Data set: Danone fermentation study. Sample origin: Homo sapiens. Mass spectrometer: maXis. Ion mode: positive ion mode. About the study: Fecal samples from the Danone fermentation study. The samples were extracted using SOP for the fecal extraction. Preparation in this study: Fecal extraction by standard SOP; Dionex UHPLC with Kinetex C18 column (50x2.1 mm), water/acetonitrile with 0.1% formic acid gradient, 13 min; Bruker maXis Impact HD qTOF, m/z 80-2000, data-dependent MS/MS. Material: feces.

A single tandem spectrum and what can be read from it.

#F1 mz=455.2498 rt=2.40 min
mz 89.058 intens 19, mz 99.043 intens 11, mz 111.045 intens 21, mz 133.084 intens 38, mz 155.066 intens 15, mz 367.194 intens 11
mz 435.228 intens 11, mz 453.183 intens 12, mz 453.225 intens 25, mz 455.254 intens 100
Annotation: Fragments with one fitting formula: 111.045 C6H7O2+. Formula: undetermined. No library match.
